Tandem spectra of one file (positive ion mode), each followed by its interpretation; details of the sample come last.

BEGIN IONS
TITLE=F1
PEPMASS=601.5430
95.0891 6
121.0995 9
129.1018 7
133.0898 8
139.1167 6
143.1074 9 C8H15O2+
149.0886 6
163.1502 10
171.1390 7 C10H19O2+
181.0553 6
185.1604 16
209.1904 7 C14H25O+
221.1516 6
222.1724 6
247.2436 30 C18H31+
249.0151 6
261.9251 7
262.9277 7
265.2542 18 C18H33O+
281.2451 7
283.2166 6
283.2646 100 C18H35O2+
284.2655 13
299.2656 8
337.0591 6
358.2326 8
415.2369 6
583.4368 8
END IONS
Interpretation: Tentative composition C36H73O6+. This scan alone may not settle the call. Confidence 0.86. It comes off at 382 s.

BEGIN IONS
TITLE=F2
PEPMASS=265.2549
81.0684 12
82.0761 6
85.0683 5
95.0851 19 C7H11+
97.1022 12 C7H13+
99.1107 6
107.1397 8
109.0648 5 C7H9O+
109.1004 9 C8H13+
112.1252 7
121.1004 10 C9H13+
123.1215 10
125.0955 11 C8H13O+
135.1214 5
137.1413 6
139.1471 6 C10H19+
151.1424 6
165.1543 6
172.9560 9
177.1672 11
178.0819 6
187.0079 6
200.1019 5
225.0517 6
247.2442 43 C18H31+ (H2O lost)
248.2509 11
252.1006 5
265.2546 100 C18H33O+ (precursor)
END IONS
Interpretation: Tentative composition C18H33O+. Confidence 0.70. It comes off at 381 s.

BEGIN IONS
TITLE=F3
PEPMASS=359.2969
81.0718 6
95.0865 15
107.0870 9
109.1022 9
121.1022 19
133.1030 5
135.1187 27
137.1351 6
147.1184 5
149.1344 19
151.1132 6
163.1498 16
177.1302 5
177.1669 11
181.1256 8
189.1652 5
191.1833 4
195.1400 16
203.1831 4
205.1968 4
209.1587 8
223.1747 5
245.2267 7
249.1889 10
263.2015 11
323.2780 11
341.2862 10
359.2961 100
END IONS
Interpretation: Ion formula C24H39O2+; adduct and structure open. This scan alone may not settle the call. It comes off at 369 s.

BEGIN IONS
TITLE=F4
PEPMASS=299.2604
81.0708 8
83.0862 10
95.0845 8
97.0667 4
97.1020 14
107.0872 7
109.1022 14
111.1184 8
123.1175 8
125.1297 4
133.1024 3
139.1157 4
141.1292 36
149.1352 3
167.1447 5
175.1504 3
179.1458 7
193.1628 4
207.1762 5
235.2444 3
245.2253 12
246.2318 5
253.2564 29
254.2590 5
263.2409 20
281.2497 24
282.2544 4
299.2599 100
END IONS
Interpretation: Ion formula C18H35O3+; adduct and structure open. This scan alone may not settle the call. It comes off at 389 s.

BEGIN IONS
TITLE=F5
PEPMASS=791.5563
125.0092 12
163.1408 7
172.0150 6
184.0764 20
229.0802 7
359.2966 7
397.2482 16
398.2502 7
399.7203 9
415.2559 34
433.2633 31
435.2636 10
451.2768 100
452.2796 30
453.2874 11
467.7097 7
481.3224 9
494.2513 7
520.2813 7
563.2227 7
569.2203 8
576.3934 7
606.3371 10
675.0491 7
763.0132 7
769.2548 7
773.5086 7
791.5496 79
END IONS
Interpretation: Tentative composition C41H80N2O10P+. It comes off at 371 s.

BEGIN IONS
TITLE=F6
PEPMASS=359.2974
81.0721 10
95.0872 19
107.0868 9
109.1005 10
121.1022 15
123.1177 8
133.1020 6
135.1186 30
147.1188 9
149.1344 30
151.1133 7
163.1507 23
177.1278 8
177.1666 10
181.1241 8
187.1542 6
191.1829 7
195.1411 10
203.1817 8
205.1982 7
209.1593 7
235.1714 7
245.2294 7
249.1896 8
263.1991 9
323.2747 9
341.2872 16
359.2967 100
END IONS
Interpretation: Tentative composition C24H39O2+. This scan alone may not settle the call. It comes off at 370 s.

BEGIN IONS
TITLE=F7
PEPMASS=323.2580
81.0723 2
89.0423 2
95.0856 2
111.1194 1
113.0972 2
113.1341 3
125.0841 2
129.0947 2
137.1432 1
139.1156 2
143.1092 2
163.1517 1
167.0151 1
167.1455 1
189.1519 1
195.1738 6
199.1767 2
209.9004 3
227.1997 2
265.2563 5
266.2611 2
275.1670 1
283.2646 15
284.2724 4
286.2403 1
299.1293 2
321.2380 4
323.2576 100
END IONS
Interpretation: Tentative composition C20H35O3+. It comes off at 380 s.

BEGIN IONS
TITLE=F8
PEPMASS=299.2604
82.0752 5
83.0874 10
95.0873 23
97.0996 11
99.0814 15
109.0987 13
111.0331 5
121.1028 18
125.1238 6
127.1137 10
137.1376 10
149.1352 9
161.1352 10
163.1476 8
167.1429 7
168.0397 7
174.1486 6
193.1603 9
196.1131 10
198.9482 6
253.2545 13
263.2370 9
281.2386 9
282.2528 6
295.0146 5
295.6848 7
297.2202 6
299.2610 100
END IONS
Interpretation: Neutral losses: CH2O2 to 253.2545. Low-mass fragments fit 99.0814 C6H11O+. No confident formula. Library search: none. It comes off at 384 s.

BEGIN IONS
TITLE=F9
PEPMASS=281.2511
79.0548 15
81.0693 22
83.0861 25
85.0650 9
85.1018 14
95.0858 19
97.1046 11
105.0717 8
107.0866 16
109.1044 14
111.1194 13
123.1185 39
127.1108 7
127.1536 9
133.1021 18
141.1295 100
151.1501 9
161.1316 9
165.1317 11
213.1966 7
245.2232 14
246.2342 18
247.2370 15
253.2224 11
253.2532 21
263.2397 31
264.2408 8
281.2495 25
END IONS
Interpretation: The ion at 141.1295 would be the monomer if this is a proton-bound dimer. Neutral losses: H2O to 263.2397. Low-mass fragments fit 79.0548 C6H7+. No confident formula. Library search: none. It comes off at 390 s.

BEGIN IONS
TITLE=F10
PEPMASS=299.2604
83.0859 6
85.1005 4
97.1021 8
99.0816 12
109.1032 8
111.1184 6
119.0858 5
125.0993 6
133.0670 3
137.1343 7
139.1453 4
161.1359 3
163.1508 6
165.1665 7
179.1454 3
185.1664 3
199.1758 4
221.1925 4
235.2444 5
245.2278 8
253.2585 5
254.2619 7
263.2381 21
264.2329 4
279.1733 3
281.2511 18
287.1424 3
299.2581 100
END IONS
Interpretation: Tentative composition C18H35O3+. It comes off at 386 s.

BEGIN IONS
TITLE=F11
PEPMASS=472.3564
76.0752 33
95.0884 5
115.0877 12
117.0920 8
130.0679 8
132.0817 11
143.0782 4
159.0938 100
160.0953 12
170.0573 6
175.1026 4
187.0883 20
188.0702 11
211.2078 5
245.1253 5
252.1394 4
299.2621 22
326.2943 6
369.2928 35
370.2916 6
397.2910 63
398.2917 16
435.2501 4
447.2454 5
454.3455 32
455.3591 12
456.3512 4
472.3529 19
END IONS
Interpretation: Neutral losses: H2O to 454.3455. Low-mass fragments fit 132.0817 C9H10N+, 117.0920 C6H13O2+, 115.0877 C5H11N2O+, 76.0752 C3H10NO+. No confident formula. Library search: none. It comes off at 387 s.

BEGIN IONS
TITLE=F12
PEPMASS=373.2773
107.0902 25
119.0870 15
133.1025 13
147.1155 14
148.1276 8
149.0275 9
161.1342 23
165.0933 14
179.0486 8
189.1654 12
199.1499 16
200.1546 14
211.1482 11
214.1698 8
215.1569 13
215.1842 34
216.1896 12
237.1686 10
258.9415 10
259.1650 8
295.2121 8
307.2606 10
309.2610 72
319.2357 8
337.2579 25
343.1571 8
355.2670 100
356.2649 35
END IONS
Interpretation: Ion formula C24H37O3+; adduct and structure open. This scan alone may not settle the call. Some main peaks are unassigned, so the spectrum may be mixed. It comes off at 387 s.

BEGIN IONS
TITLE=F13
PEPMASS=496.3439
104.1081 27 C5H14NO+
105.1121 3
117.0733 2
125.0031 4
155.0099 6 C3H8O5P+
166.0641 2
173.0239 3
184.0761 56 C12H10NO+
185.0794 5
189.1658 3
210.0614 2
299.2670 2
313.2657 2
314.2827 2
326.2809 3
397.2368 2 C18H38O7P+ (C6H13N lost)
415.2453 2
425.1369 2
434.2789 6
446.4827 2
451.2753 9
452.2671 4
463.7054 2
476.2758 2
478.3351 4
479.3322 3
493.2510 3
496.3426 100 C24H51NO7P+ (precursor)
END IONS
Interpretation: Tentative composition C24H51NO7P+. Class: Glycerophospholipids. Confidence 0.68. It comes off at 371 s.

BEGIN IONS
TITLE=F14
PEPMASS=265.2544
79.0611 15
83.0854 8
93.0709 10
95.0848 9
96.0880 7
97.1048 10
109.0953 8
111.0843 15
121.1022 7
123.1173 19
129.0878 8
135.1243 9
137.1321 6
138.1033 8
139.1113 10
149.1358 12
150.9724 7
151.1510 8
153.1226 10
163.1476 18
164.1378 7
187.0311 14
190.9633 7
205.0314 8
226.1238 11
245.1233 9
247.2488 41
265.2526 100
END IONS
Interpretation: Tentative composition C18H33O+. It comes off at 380 s.

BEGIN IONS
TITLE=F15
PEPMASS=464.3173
83.0865 5 C6H11+
95.0865 5 C7H11+
107.0845 7 C8H11+
126.0235 5
145.1023 4 C11H13+
167.1434 7 C11H19O+
173.0245 9
198.0505 5
237.1195 4
275.1420 5 C13H24O4P+
287.0145 4
292.3021 44 C20H38N+
293.3061 8
304.1152 4
308.2847 4
310.3079 10
327.2889 26 C20H39O3+
390.2797 7 C20H41NO4P+ (C3H6O2 lost)
400.2357 5
407.2271 5
407.2562 5 C20H40O6P+ (C3H7N lost)
409.3251 5
425.0832 4
427.3306 10
437.2351 5
438.1168 5
462.2988 9
464.3151 100 C23H47NO6P+ (precursor)
END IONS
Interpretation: Tentative composition C23H47NO6P+. This scan alone may not settle the call. Confidence 0.86. It comes off at 379 s.

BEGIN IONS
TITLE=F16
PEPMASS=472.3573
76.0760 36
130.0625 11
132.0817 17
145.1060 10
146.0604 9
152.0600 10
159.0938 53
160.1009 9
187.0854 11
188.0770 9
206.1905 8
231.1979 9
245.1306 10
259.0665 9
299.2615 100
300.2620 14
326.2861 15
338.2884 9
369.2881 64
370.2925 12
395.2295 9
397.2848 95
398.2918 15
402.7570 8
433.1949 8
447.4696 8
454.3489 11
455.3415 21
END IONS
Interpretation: Neutral losses: H2O to 454.3489. Low-mass fragments fit 132.0817 C9H10N+, 76.0760 C3H10NO+. Formula candidates: C26H51NO4P+, score 0.09. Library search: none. It comes off at 388 s.

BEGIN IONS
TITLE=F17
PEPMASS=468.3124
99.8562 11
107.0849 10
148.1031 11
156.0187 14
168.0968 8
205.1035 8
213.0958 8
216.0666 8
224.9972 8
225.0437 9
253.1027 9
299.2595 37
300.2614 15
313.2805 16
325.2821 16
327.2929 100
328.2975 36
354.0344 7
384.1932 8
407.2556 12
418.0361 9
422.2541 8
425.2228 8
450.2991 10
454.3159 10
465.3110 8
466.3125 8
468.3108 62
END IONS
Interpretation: Ion formula C22H47NO7P+; adduct and structure open. This scan alone may not settle the call. It comes off at 373 s.

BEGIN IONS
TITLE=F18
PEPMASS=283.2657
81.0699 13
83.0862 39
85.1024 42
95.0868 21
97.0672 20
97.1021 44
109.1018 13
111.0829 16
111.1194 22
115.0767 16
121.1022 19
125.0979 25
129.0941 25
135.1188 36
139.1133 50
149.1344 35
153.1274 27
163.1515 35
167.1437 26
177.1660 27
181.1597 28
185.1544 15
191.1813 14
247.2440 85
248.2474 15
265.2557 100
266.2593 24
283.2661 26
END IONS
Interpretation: Ion formula C18H35O2+; adduct and structure open. This scan alone may not settle the call. It comes off at 380 s.

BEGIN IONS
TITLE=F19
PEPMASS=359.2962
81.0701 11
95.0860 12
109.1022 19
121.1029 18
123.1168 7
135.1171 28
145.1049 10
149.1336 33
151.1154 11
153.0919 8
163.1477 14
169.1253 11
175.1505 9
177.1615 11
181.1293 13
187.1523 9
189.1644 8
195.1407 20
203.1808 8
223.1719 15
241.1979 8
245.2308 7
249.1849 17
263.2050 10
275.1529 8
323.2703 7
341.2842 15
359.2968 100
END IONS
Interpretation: Ion formula C24H39O2+; adduct and structure open. This scan alone may not settle the call. It comes off at 368 s.

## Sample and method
Source: Homo sapiens
Acquired on: impact
Material: feces
Time: day 24
Method: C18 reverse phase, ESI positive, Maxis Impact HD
Extract: ethanol-water (9:1)
Clinical group: healthy
Project: Malawi Legume Study
